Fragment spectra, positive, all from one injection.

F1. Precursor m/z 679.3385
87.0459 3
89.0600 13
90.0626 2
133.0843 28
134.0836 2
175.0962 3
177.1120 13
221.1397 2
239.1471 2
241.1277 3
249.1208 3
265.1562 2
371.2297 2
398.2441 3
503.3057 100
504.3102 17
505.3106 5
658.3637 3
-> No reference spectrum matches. No confident formula. Mass differences fit C6H8O6 to 503.3057. Fragments with one fitting formula: 89.0600 C4H9O2+. It comes off at 2.9 min.

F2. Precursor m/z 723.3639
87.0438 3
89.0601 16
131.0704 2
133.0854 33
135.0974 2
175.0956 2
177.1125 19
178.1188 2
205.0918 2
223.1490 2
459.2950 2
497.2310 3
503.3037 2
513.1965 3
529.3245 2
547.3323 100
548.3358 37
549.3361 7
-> Likely formula C30H58O19 ([M+H]+, ion C30H59O19+). Class: Organooxygen compounds. It comes off at 3.0 min.
Candidates for C30H58O19 [M+H]+, with the chance of each: O=C(O)C1OC(OCCOCCOCCOCCOCCOCCOCCOCCOCCOCCOCCOCCO)C(O)C(O)C1O (in silico) 0.17; other 0.83
Assigned peaks: 547.3323: C24H51O13+; 177.1125: C8H17O4+; 133.0854: C6H13O3+; 89.0601: C4H9O2+

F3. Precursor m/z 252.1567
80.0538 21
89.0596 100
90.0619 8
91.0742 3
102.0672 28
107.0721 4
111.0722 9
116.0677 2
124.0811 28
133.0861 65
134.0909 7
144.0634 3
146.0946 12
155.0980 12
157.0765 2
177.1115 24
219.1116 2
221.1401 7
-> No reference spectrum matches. No confident formula. Fragments with one fitting formula: 133.0861 C6H13O3+, 89.0596 C4H9O2+. Often a marker: 133.0861 (polyethylene glycol unit), 89.0596 (polyethylene glycol unit); isomers are possible. It comes off at 3.0 min.

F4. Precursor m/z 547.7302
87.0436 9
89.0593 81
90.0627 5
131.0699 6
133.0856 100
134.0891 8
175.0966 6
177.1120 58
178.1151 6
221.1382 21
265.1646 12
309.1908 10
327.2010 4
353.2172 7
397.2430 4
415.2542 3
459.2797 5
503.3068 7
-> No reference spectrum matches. No confident formula. Fragments with one fitting formula: 89.0593 C4H9O2+, 87.0436 C4H7O2+. Often a marker: 89.0593 (polyethylene glycol unit); isomers are possible. It comes off at 3.1 min.

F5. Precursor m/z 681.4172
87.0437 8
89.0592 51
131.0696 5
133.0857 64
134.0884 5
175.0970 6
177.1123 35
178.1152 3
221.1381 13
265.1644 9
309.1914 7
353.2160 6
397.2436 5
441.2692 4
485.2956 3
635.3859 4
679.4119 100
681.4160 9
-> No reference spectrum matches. No confident formula. Fragments with one fitting formula: 89.0592 C4H9O2+, 87.0437 C4H7O2+. Often a marker: 89.0592 (polyethylene glycol unit); isomers are possible. It comes off at 3.3 min.

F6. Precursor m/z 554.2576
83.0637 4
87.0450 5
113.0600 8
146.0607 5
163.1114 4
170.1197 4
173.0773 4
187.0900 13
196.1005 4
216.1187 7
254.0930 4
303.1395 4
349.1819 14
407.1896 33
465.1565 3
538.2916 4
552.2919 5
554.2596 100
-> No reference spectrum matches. No confident formula. Fragments with one fitting formula: 113.0600 C6H9O2+. It comes off at 3.7 min.

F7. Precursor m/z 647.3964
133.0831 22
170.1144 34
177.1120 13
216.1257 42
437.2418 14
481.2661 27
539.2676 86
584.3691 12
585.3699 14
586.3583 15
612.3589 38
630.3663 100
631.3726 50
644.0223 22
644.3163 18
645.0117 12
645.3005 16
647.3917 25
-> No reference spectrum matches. No confident formula. Mass differences fit NH3 to 630.3663, H2O + NH3 to 612.3589. It comes off at 3.7 min.

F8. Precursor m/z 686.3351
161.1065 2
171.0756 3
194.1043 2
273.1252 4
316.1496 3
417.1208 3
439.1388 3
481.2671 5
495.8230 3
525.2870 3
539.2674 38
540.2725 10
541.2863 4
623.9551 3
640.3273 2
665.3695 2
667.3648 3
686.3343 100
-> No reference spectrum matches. No confident formula. Fragments with one fitting formula: 171.0756 C7H11N2O3+, 161.1065 C10H13N2+. It comes off at 3.8 min.

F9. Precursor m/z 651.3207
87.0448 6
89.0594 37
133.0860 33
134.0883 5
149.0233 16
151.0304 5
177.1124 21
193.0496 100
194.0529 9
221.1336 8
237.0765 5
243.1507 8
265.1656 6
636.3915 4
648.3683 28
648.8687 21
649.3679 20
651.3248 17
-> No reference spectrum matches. No confident formula. Fragments with one fitting formula: 133.0860 C6H13O3+, 89.0594 C4H9O2+, 87.0448 C4H7O2+. Often a marker: 133.0860 (polyethylene glycol unit), 89.0594 (polyethylene glycol unit); isomers are possible. It comes off at 3.8 min.

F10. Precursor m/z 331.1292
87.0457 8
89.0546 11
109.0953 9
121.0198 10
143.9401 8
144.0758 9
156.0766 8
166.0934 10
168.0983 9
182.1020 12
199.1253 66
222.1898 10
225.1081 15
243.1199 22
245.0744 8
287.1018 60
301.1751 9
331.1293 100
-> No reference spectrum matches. No confident formula. It comes off at 3.8 min.

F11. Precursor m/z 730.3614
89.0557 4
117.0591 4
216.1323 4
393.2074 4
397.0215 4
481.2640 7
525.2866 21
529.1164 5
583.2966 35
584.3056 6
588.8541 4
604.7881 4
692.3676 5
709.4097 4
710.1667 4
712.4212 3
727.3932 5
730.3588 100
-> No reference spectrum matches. No confident formula. Mass differences fit C6H10O4 to 584.3056. It comes off at 3.8 min.

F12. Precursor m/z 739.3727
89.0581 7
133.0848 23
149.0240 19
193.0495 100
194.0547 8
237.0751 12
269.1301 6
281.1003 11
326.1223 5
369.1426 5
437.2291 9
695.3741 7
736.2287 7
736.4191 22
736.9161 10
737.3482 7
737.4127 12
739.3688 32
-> Ion formula probably C34H59O17+. Another ion of the same compound would help confirm this. It comes off at 3.9 min.
Assigned peaks: 739.3688: C34H59O17+ precursor; 281.1003: C14H17O6+; 237.0751: C12H13O5+; 193.0495: C10H9O4+; 149.0240: C8H5O3+; 133.0848: C6H13O3+

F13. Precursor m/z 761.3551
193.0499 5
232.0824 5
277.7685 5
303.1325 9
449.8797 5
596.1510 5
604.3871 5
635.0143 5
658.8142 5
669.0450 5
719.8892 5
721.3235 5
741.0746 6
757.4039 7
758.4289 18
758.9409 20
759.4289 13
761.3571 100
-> Ion formula probably C34H58NaO17+. Another ion of the same compound would help confirm this. It comes off at 3.9 min.

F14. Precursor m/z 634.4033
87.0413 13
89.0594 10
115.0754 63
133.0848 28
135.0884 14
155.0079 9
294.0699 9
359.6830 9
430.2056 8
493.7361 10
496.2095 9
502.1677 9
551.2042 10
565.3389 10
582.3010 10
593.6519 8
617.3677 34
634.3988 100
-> Ion formula probably C28H60NO14+. This scan alone may not settle the call. It comes off at 4.0 min.

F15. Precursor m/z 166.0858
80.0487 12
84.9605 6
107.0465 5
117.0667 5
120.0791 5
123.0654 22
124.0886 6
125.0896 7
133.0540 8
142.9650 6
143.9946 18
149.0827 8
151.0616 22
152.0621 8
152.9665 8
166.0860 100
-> Likely formula C9H11NO2 ([M+H]+, ion C9H12NO2+). It comes off at 4.0 min.

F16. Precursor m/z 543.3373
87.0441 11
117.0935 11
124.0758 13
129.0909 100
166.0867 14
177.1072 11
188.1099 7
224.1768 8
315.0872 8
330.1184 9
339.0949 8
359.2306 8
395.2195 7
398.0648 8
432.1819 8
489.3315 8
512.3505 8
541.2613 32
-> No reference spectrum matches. No confident formula. Fragments with one fitting formula: 166.0867 C9H12NO2+, 124.0758 C7H10NO+, 87.0441 C4H7O2+. It comes off at 4.1 min.

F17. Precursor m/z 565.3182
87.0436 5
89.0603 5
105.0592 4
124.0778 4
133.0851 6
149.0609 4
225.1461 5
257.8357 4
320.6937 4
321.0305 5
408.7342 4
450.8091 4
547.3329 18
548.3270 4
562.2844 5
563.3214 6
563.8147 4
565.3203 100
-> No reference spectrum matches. No confident formula. Fragments with one fitting formula: 89.0603 C4H9O2+, 87.0436 C4H7O2+. Often a marker: 89.0603 (polyethylene glycol unit); isomers are possible. It comes off at 4.2 min.

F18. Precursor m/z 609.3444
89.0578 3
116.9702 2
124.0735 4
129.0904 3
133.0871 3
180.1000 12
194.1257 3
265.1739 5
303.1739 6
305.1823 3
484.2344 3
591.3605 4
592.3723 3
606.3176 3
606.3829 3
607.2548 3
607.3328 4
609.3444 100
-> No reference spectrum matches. No confident formula. It comes off at 4.2 min.

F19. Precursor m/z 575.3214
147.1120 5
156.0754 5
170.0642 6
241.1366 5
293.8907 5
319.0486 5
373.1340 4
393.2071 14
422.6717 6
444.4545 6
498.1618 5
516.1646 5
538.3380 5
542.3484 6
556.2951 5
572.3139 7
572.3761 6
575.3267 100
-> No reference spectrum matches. No confident formula. Fragments with one fitting formula: 147.1120 C6H15N2O2+. It comes off at 5.1 min.

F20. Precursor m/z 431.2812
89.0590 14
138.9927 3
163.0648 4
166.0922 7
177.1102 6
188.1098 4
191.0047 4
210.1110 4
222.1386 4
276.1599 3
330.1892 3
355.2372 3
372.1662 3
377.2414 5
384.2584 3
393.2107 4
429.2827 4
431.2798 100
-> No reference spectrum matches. No confident formula. Fragments with one fitting formula: 89.0590 C4H9O2+. Often a marker: 89.0590 (polyethylene glycol unit); isomers are possible. It comes off at 6.9 min.

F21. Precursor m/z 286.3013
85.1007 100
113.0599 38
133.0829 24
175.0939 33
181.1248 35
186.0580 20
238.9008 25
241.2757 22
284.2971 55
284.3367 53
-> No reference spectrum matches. No confident formula. Fragments with one fitting formula: 85.1007 C6H13+. It comes off at 8.9 min.

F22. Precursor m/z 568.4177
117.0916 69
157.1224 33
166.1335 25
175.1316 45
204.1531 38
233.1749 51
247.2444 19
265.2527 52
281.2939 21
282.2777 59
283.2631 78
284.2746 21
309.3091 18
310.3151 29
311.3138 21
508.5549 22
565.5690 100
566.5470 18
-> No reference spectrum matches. No confident formula. Fragments with one fitting formula: 157.1224 C9H17O2+, 117.0916 C6H13O2+. It comes off at 9.0 min.

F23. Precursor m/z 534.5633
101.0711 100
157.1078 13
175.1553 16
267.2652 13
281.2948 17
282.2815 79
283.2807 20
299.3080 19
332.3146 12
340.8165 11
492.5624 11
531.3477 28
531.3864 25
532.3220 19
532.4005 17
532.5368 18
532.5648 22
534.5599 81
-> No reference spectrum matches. No confident formula. Fragments with one fitting formula: 157.1078 C6H13N4O+, 101.0711 C4H9N2O+. It comes off at 9.1 min.

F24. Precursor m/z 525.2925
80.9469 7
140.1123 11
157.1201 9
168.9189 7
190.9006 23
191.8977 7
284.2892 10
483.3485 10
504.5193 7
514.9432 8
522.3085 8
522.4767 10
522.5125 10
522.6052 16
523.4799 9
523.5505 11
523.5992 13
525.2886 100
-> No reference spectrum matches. No confident formula. It comes off at 9.2 min.

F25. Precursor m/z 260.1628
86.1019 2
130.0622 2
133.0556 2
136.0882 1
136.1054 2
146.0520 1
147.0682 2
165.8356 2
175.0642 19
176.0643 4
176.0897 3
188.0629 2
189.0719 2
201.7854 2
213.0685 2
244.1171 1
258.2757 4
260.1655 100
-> Ion formula probably C16H22NO2+. This scan alone may not settle the call. It comes off at 9.3 min.

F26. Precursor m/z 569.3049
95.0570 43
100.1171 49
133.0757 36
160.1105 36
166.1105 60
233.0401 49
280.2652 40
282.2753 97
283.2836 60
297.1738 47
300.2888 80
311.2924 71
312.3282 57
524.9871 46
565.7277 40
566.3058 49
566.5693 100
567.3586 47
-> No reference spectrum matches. No confident formula. Fragments with one fitting formula: 133.0757 C8H9N2+. It comes off at 9.9 min.

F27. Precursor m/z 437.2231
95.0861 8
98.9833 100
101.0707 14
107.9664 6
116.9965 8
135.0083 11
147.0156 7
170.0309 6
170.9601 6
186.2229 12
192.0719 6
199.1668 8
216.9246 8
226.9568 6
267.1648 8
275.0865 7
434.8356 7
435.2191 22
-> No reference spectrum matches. No confident formula. Fragments with one fitting formula: 101.0707 C4H9N2O+, 95.0861 C7H11+. It comes off at 10.2 min.

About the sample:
Sample origin: Homo sapiens
Instrument: maXis impact HD
Study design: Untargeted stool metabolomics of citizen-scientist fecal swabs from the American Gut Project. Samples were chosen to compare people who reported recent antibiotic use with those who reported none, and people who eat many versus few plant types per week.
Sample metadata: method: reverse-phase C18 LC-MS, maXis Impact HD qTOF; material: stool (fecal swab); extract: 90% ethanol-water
Title: American Gut Phase 1 - Metabolomics
